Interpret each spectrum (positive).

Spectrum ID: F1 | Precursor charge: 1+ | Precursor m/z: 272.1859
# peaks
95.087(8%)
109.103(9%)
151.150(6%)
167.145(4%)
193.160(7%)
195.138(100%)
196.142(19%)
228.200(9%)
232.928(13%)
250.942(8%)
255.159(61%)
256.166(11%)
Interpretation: Ion C14H26NO4+, likely [M+NH4]+ of C14H22O4; structure open. Retention time: 4.2 min.

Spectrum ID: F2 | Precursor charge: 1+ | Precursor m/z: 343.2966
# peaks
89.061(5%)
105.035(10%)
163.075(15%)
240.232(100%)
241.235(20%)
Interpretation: Composition C19H39N2O3+; not identified further. Retention time: 4.3 min.

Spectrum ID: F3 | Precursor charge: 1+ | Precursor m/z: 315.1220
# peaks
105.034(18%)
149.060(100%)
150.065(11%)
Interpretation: Likely Diethylene glycol dibenzoate, O=C(OCCOCCOC(=O)c1ccccc1)c1ccccc1 or a close isomer (C18H18O5, [M+H]+). Retention time: 4.4 min.
Peak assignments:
- 105.034 C7H5O+
- 149.060 C9H9O2+
Chance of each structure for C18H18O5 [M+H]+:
- Diethylene glycol dibenzoate, O=C(OCCOCCOC(=O)c1ccccc1)c1ccccc1: 0.42
- something else: 0.58

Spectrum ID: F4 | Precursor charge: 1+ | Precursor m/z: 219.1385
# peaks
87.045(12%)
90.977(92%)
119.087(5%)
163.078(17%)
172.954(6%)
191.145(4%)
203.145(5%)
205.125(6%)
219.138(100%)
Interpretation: Composition C14H19O2+; not identified further. A better scan would help confirm this. Retention time: 4.4 min.

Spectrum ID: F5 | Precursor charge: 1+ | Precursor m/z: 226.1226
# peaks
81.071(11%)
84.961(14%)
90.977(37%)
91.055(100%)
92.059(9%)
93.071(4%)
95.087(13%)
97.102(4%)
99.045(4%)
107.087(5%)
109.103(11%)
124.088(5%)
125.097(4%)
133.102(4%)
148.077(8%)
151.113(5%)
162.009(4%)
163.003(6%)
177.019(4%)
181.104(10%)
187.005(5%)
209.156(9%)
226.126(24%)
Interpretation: Composition C15H16NO+; not identified further. A better scan would help confirm this. Retention time: 4.5 min.
Peak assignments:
- 81.071 C6H9+
- 91.055 C7H7+
- 93.071 C7H9+
- 107.087 C8H11+
- 133.102 C10H13+ loss of C5H3NO
- 226.126 C15H16NO+ (precursor)

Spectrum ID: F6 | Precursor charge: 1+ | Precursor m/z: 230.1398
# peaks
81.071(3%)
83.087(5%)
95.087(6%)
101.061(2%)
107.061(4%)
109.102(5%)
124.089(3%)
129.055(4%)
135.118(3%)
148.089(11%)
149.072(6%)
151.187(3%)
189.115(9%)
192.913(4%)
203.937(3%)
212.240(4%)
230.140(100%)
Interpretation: Tentative composition C12H16N5+. This spectrum alone may not be enough to confirm it. Retention time: 4.5 min.

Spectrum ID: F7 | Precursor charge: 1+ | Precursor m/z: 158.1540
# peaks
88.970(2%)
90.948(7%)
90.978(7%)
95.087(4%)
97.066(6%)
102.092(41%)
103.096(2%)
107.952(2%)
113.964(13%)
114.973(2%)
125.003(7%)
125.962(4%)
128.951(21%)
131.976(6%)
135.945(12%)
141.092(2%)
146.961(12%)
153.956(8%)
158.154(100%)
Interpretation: Tentative composition C9H20NO+. Retention time: 4.6 min.

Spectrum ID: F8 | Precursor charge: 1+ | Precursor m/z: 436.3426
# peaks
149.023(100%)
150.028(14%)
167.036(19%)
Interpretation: Composition C26H46NO4+; not identified further. Class: Benzene and substituted derivatives. A better scan would help confirm this. Retention time: 4.8 min.
Peak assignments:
- 149.023 C8H5O3+
Chance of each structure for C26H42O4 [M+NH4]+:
- Dinonyl phthalate, CCCCCCCCCOC(=O)c1ccccc1C(=O)OCCCCCCCCC: 0.24
- 2-octadecoxycarbonylbenzoic acid, CCCCCCCCCCCCCCCCCCOC(=O)c1ccccc1C(=O)O: 0.06
- Octyl decyl phthalate, CCCCCCCCCCOC(=O)c1ccccc1C(=O)OCCCCCCCC: 0.05
- bis(2-ethylheptyl) benzene-1,2-dicarboxylate, CCCCCC(CC)COC(=O)c1ccccc1C(=O)OCC(CC)CCCCC: 0.04
- 2-octadecan-5-yloxycarbonylbenzoic acid, CCCCCCCCCCCCCC(CCCC)OC(=O)c1ccccc1C(=O)O: 0.03
- something else: 0.58

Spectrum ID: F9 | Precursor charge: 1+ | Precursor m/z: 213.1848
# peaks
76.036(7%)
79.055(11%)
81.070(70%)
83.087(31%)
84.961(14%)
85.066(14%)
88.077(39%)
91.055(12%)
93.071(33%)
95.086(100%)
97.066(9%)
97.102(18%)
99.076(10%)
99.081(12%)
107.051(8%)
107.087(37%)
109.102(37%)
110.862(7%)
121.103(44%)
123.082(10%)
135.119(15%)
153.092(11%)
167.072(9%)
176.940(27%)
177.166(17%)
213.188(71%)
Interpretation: Small ions: 95.086 C7H11+, 81.070 C6H9+. Retention time: 4.9 min.

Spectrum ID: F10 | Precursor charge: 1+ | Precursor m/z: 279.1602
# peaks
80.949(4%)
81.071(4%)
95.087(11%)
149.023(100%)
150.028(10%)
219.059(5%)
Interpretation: Ion C16H23O4+, likely [M+H]+ of C16H22O4; structure open. Retention time: 5.0 min.
Peak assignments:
- 81.071 C6H9+
- 95.087 C7H11+
- 149.023 C8H5O3+
Chance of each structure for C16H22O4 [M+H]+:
- Dibutyl phthalate, CCCCOC(=O)c1ccccc1C(=O)OCCCC: 0.30
- Diisobutyl phthalate, CC(C)COC(=O)c1ccccc1C(=O)OCC(C)C: 0.08
- something else: 0.62

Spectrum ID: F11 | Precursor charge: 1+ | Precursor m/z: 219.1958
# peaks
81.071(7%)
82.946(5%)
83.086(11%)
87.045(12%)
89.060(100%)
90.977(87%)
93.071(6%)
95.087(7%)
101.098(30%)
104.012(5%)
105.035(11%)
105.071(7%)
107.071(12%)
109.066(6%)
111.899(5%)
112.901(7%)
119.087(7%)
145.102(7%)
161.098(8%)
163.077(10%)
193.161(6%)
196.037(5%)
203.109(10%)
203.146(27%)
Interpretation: Tentative composition C12H27O3+. This spectrum alone may not be enough to confirm it. Retention time: 5.0 min.

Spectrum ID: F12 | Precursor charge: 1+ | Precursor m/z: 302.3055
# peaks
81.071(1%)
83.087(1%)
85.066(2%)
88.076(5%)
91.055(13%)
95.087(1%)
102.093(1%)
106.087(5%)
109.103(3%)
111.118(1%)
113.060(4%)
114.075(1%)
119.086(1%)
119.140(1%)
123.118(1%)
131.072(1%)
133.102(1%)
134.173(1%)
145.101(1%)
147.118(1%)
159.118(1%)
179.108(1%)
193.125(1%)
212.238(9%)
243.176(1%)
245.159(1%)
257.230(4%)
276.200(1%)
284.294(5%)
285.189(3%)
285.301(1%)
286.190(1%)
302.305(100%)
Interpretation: Composition C18H40NO2+; not identified further. Retention time: 5.0 min.

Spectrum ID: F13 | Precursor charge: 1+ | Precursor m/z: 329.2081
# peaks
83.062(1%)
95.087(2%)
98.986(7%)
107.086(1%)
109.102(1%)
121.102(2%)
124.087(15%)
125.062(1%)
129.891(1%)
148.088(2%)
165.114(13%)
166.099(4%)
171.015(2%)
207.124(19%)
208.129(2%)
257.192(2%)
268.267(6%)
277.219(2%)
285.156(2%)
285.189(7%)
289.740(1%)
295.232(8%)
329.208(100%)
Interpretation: Small ions: 124.087 C6H10N3+, 107.086 C8H11+. Retention time: 5.1 min.

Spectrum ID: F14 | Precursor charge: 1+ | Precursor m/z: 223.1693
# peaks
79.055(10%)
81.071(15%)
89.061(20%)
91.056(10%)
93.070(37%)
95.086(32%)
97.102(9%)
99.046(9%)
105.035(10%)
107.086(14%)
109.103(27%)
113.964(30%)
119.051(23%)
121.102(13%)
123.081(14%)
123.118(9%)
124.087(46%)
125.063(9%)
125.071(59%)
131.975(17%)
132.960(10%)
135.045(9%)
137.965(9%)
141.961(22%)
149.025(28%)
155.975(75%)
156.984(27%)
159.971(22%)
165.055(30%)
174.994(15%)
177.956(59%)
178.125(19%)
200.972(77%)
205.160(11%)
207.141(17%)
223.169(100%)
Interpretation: Tentative composition C14H23O2+. Possibly formed in the source. Some main peaks are unassigned, so the spectrum may be mixed. Retention time: 5.2 min.

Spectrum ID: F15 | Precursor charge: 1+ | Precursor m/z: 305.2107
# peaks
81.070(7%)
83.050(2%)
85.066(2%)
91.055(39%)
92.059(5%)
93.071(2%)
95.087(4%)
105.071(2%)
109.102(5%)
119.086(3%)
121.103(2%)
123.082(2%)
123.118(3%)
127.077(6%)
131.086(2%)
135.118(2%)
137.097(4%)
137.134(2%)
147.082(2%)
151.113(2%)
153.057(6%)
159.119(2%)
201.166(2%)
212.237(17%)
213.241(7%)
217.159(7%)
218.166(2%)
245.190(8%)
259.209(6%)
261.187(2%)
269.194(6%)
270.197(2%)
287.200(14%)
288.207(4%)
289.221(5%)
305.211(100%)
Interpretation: Composition C19H29O3+; not identified further. A better scan would help confirm this. Retention time: 5.2 min.

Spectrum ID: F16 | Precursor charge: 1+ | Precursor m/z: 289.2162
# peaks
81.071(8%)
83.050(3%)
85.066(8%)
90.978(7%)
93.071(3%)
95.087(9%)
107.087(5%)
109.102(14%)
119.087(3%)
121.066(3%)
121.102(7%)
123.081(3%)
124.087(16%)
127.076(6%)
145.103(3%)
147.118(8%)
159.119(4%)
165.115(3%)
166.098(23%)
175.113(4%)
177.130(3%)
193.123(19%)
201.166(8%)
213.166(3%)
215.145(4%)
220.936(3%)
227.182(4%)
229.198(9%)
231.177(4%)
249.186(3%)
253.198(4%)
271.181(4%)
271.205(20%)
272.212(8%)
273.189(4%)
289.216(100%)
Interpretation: Tentative composition C19H29O2+. Retention time: 5.2 min.

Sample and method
Source given for the study: environmental samples
Acquired on: Q-Exactive
Preparation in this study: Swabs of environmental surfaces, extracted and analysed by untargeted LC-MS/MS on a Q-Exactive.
Sample: material: environmental swab; setting: human habitat
Study: MS Human Habitat Group 2
Tags: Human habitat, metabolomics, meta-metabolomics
